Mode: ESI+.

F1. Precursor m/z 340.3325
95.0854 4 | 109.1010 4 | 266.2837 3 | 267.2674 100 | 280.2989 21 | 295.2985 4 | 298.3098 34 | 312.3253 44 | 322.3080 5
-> Tentative formulas, best first: C20H42N3O+ (95% of fragment height). Retention time: 1558 s.

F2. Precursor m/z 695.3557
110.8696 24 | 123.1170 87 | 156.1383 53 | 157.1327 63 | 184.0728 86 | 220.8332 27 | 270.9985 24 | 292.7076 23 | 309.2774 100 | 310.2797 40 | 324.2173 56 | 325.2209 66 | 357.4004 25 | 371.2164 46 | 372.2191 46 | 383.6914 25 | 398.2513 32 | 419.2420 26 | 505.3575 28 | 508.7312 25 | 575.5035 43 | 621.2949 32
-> By mass alone: 156.1383 C9H18NO+, 123.1170 C9H15+. Retention time: 1563 s.

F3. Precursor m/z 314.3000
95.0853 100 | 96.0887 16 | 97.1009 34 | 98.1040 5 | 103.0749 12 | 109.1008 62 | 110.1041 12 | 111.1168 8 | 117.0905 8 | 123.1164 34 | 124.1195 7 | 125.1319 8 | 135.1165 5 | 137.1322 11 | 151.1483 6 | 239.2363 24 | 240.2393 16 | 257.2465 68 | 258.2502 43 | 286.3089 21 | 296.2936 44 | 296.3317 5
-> By mass alone: 111.1168 C8H15+, 109.1008 C8H13+, 97.1009 C7H13+, 95.0853 C7H11+. Retention time: 1568 s.

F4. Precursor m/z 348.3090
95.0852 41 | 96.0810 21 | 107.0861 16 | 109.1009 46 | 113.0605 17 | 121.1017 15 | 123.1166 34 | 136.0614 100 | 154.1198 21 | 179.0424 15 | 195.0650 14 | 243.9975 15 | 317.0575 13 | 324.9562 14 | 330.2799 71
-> Tentative composition C19H42NO4+. This ion alone may not settle the call. Retention time: 1568 s.

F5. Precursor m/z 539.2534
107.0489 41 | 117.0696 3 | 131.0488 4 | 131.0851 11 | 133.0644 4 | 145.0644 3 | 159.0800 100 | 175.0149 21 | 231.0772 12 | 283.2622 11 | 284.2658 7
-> Tentative formulas, best first: C31H40O6P+ (93% of fragment height). Top candidate: [M+H]+ of C31H39O6P. Under C31H40O6P+: main product ions: 231.0772 C10H16O4P+, 175.0149 C6H8O4P+, 159.0800 C11H11O+, 133.0644 C9H9O+, 131.0851 C10H11+, 107.0489 C7H7O+. Retention time: 1572 s.

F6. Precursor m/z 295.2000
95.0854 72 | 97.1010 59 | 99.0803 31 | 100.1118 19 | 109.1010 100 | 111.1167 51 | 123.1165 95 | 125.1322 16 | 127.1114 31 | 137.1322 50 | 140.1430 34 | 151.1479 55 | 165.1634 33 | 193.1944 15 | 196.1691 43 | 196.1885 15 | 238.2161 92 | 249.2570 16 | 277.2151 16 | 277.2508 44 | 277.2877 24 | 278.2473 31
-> By mass alone: 165.1634 C12H21+, 151.1479 C11H19+, 140.1430 C9H18N+, 137.1322 C10H17+, 125.1322 C9H17+, 123.1165 C9H15+, 111.1167 C8H15+, 109.1010 C8H13+, 100.1118 C6H14N+, 97.1010 C7H13+, 95.0854 C7H11+. Retention time: 1580 s.

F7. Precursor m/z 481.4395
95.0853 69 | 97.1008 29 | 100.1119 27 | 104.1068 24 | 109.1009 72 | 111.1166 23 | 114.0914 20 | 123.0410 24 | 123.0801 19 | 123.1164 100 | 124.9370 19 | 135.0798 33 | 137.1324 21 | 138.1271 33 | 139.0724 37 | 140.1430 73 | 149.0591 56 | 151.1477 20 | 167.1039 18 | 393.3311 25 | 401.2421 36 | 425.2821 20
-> By mass alone: 151.1477 C11H19+, 140.1430 C9H18N+, 138.1271 C9H16N+, 137.1324 C10H17+, 123.1164 C9H15+, 111.1166 C8H15+, 109.1009 C8H13+, 104.1068 C5H14NO+, 100.1119 C6H14N+, 97.1008 C7H13+, 95.0853 C7H11+. Often a marker: 104.1068 (choline); isomers are possible. Retention time: 1581 s.

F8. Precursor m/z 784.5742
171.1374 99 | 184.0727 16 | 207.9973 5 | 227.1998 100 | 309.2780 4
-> Likely CCCCCCCCCCCC(=O)OCCOCCOCCOCCOCCOCCOCCOCCOCCOCCOC(=O)CCCCCCC or a close isomer (C40H78O13, [M+NH4]+). Likely class: Glycerolipids. Confidence 0.72. Retention time: 1593 s.
Fragment ions: 227.1998: C14H27O2+; 184.0727: C9H12O4+•; 171.1374: C10H19O2+
Candidates for C40H78O13 [M+NH4]+, with the chance of each: CCCCCCCCCCCC(=O)OCCOCCOCCOCCOCCOCCOCCOCCOCCOCCOC(=O)CCCCCCC: 0.72; CCCCCCCCCCCC(=O)OCCOCCOCCOCCOCCOCCOCCOCCOCCOCCOC(=O)C(CC)CCCC: 0.05; other: 0.23

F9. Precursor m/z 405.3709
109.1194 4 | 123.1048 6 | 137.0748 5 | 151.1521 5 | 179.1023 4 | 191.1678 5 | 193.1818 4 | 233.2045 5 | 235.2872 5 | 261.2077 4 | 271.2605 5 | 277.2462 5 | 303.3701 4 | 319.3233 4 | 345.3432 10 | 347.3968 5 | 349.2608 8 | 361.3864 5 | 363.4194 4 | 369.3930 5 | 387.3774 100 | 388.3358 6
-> Tentative composition C27H49O2+. This scan alone may not settle the call. Much of the strong signal is not assigned to this ion. Retention time: 1597 s.

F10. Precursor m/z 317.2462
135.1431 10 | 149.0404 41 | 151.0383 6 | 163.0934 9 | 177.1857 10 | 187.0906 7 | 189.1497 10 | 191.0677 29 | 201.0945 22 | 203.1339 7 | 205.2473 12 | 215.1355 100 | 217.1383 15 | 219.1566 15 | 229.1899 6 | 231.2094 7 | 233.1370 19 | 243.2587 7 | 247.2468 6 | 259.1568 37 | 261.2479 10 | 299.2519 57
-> Tentative composition C21H33O2+. This scan alone may not settle the call. Much of the strong signal is not assigned to this ion. Retention time: 1604 s.

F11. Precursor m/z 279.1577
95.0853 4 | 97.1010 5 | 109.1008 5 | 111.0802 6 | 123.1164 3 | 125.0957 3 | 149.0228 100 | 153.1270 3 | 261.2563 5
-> Likely formula C16H22O4 ([M+H]+, ion C16H23O4+). Confidence 1.00. Retention time: 1613 s.
Fragment ions: 149.0228: C8H5O3+ (loss of C8H18O); 111.0802: C7H11O+ (loss of C9H12O3); 109.1008: C8H13+ (loss of C8H10O4); 97.1010: C7H13+ (loss of C9H10O4); 95.0853: C7H11+ (loss of C9H12O4)
Candidates for C16H22O4 [M+H]+, with the chance of each: Diisobutyl phthalate, CC(C)COC(=O)c1ccccc1C(=O)OCC(C)C: 0.17; Dibutyl phthalate, CCCCOC(=O)c1ccccc1C(=O)OCCCC: 0.13; Octyl hydrogen phthalate, CCCCCCCCOC(=O)c1ccccc1C(=O)O: 0.09; MEHP, CCCCC(CC)COC(=O)c1ccccc1C(=O)O: 0.07; other: 0.54

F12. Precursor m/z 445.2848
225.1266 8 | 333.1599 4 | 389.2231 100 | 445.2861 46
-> Tentative formulas, best first: C27H42O3P+ (95% of fragment height). Neutral losses: C4H8 to 389.2231. Retention time: 1616 s.

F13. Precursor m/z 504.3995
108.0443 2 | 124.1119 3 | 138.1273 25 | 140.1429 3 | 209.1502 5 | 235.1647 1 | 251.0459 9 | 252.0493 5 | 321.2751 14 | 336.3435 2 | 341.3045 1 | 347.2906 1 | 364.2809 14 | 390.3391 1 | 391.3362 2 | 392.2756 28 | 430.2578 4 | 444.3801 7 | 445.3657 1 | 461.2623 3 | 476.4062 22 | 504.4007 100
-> Neutral losses: CO to 476.4062, C2H4O2 to 444.3801. By mass alone: 140.1429 C9H18N+, 138.1273 C9H16N+, 124.1119 C8H14N+. Retention time: 1617 s.

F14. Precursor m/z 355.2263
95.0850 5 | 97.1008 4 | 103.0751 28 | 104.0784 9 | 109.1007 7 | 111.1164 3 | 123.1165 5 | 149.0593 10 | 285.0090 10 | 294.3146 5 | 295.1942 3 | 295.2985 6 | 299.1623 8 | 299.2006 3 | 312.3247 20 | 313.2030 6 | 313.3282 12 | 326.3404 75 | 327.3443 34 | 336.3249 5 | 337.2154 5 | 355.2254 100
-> Tentative composition C23H31O3+. This scan alone may not settle the call. Retention time: 1621 s.

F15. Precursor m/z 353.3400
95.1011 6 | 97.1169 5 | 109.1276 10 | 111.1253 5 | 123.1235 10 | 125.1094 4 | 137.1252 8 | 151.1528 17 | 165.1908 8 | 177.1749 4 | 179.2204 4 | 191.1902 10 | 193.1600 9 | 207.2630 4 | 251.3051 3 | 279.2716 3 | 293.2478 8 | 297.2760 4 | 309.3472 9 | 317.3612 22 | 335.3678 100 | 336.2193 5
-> Composition C23H45O2+; not identified further. This scan alone may not settle the call. Much of the strong signal is not assigned to this ion. Retention time: 1627 s.

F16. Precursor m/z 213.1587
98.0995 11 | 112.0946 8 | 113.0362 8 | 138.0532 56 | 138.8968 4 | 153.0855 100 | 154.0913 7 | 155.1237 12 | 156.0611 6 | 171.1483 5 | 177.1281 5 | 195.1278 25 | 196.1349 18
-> Tentative composition C11H21N2O2+. Much of the strong signal is not assigned to this ion. Retention time: 1633 s.

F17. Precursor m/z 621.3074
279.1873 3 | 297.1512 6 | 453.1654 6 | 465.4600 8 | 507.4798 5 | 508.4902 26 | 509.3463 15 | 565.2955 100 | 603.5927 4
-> Tentative composition C33H51O7P2+. This scan alone may not settle the call. Much of the strong signal is not assigned to this ion. Retention time: 1643 s.

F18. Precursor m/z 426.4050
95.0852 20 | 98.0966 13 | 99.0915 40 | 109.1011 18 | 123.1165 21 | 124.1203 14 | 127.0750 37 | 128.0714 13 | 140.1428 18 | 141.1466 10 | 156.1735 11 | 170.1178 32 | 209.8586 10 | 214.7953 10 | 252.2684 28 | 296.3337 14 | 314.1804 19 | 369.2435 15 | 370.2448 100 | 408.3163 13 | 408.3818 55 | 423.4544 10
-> By mass alone: 170.1178 C9H16NO2+, 156.1735 C10H22N+, 140.1428 C9H18N+, 123.1165 C9H15+, 109.1011 C8H13+, 99.0915 C5H11N2+, 98.0966 C6H12N+, 95.0852 C7H11+. Retention time: 1652 s.

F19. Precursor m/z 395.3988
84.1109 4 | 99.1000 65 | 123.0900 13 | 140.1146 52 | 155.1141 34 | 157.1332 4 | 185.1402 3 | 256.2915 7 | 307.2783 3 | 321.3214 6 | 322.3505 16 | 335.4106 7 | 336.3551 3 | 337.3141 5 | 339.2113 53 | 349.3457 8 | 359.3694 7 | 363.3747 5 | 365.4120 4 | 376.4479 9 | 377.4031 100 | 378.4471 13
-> Tentative composition C25H51N2O+. This scan alone may not settle the call. Much of the strong signal is not assigned to this ion. Retention time: 1654 s.

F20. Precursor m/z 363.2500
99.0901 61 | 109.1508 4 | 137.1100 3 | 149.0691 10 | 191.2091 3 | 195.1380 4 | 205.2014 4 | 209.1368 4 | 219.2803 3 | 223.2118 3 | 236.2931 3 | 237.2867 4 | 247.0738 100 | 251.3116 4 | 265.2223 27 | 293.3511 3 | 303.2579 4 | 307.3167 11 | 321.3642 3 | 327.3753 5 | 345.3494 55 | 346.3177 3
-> Composition C22H35O4+; not identified further. This scan alone may not settle the call. Much of the strong signal is not assigned to this ion. Retention time: 1655 s.

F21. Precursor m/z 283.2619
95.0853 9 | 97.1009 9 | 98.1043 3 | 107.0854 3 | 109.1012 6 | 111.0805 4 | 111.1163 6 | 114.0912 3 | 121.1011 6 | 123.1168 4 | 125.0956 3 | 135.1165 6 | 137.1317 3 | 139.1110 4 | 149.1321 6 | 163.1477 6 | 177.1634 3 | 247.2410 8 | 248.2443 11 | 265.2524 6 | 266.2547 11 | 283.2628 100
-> Likely formula C18H34O2 ([M+H]+, ion C18H35O2+). Confidence 0.75. Retention time: 1657 s.
Fragment ions: 283.2628: C18H35O2+ precursor; 265.2524: C18H33O+ (loss of H2O); 247.2410: C18H31+ (loss of 2 H2O); 149.1321: C11H17+ (loss of C7H18O2); 139.1110: C9H15O+ (loss of C9H20O); 137.1317: C10H17+ (loss of C8H18O2); 135.1165: C10H15+ (loss of C8H20O2); 125.0956: C8H13O+ (loss of C10H22O); 123.1168: C9H15+ (loss of C9H20O2); 121.1011: C9H13+ (loss of C9H22O2); 111.1163: C8H15+ (loss of C10H20O2); 111.0805: C7H11O+ (loss of C11H24O); 109.1012: C8H13+ (loss of C10H22O2); 107.0854: C8H11+ (loss of C10H24O2); 97.1009: C7H13+ (loss of C11H22O2); 95.0853: C7H11+ (loss of C11H24O2)

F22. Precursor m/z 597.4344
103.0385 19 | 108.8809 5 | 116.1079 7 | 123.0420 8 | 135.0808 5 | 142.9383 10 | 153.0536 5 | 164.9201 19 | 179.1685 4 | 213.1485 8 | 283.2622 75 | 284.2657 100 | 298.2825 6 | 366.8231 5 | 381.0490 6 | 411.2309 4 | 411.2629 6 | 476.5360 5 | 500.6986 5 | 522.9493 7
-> Tentative composition C34H61O8+. Much of the strong signal is not assigned to this ion. Retention time: 1658 s.

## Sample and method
Species: Homo sapiens
Acquired on: LTQ Orbitrap Velos
Material: primary human airway epithelial cells
Method: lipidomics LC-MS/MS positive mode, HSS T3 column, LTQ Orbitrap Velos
Treatment: mock infection
Time: 36 h
Data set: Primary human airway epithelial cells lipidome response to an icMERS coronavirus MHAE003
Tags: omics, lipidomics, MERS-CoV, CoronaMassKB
